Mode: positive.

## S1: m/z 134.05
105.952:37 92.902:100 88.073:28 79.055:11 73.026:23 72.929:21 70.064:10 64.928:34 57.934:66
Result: Reads as inorganic or metal-containing ion. Retention time: 10.2 min.

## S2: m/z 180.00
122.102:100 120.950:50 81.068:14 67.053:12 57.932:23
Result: Reads as inorganic or metal-containing ion. This scan alone may not settle the call. Retention time: 10.3 min.

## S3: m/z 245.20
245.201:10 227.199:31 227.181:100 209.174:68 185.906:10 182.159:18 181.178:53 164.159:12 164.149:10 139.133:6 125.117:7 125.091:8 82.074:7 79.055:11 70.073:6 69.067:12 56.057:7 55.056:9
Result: Reads as inorganic or metal-containing ion. This scan alone may not settle the call. Retention time: 10.3 min.

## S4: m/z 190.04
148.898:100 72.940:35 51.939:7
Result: Reads as inorganic or metal-containing ion. This scan alone may not settle the call. Retention time: 10.4 min.

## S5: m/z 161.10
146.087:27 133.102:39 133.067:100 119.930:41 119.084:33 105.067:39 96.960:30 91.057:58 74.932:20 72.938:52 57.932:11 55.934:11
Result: Reads as inorganic or metal-containing ion. This scan alone may not settle the call. Retention time: 10.4 min.

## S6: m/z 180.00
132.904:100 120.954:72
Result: Reads as inorganic or metal-containing ion. This scan alone may not settle the call. Retention time: 10.4 min.

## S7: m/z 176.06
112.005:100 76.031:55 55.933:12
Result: Reads as inorganic or metal-containing ion. This scan alone may not settle the call. Retention time: 10.4 min.

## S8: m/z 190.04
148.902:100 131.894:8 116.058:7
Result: Reads as inorganic or metal-containing ion. This scan alone may not settle the call. Retention time: 10.4 min.

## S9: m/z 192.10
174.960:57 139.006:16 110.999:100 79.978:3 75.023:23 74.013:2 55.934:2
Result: Reads as inorganic or metal-containing ion. This scan alone may not settle the call. Retention time: 10.4 min.

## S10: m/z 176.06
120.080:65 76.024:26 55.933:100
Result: Reads as inorganic or metal-containing ion. This scan alone may not settle the call. Retention time: 10.5 min.

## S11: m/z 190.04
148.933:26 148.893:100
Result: Reads as inorganic or metal-containing ion. This scan alone may not settle the call. Retention time: 10.5 min.

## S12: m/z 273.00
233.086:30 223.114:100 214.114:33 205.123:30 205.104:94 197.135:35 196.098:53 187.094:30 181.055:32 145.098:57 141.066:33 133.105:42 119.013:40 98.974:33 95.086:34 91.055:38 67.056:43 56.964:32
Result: Unknown. Retention time: 10.5 min.

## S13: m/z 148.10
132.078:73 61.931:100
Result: Reads as inorganic or metal-containing ion. This scan alone may not settle the call. Retention time: 10.5 min.

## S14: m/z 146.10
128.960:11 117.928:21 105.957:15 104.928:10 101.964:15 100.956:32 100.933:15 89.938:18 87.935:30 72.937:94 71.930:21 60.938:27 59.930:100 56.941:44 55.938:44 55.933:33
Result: Reads as inorganic or metal-containing ion. Retention time: 10.6 min.

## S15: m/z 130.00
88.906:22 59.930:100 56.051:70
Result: Reads as inorganic or metal-containing ion. This scan alone may not settle the call. Retention time: 10.6 min.

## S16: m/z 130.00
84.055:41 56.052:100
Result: Reads as inorganic or metal-containing ion. This scan alone may not settle the call. Retention time: 10.6 min.

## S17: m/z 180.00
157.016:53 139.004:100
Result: Reads as inorganic or metal-containing ion. This scan alone may not settle the call. Retention time: 10.7 min.

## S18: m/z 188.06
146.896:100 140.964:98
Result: Reads as inorganic or metal-containing ion. This scan alone may not settle the call. Retention time: 10.7 min.

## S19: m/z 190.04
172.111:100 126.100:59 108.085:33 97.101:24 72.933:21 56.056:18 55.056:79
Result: Reads as inorganic or metal-containing ion. This scan alone may not settle the call. Retention time: 10.7 min.

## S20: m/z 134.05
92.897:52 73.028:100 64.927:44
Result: Reads as inorganic or metal-containing ion. This scan alone may not settle the call. Retention time: 10.7 min.

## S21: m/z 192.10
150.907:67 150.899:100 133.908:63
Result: Reads as inorganic or metal-containing ion. This scan alone may not settle the call. Retention time: 10.7 min.

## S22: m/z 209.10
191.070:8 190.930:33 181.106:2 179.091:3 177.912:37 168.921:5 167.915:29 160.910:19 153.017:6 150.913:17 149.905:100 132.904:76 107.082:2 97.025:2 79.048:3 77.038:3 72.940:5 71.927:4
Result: Reads as inorganic or metal-containing ion. Retention time: 10.7 min.

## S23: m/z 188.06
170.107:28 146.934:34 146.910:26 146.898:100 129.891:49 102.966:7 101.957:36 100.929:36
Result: Reads as inorganic or metal-containing ion. Retention time: 10.8 min.

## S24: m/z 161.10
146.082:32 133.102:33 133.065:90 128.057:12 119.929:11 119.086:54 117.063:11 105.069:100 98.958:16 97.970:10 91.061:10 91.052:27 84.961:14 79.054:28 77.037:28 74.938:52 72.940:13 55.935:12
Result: Reads as inorganic or metal-containing ion. This scan alone may not settle the call. Retention time: 10.8 min.

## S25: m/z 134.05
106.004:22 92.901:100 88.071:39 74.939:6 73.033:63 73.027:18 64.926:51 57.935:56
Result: Reads as inorganic or metal-containing ion. This scan alone may not settle the call. Retention time: 10.8 min.

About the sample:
Organism: Mus musculus
Acquired on: ABI Sciex 5600 TripleTOF
Preparation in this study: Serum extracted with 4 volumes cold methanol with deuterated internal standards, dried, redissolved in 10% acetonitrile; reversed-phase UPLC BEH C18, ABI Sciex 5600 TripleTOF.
Material: serum
Treatment: none (chow diet)
Genotype: Ahr knockout (Ahr-/-)
Sample: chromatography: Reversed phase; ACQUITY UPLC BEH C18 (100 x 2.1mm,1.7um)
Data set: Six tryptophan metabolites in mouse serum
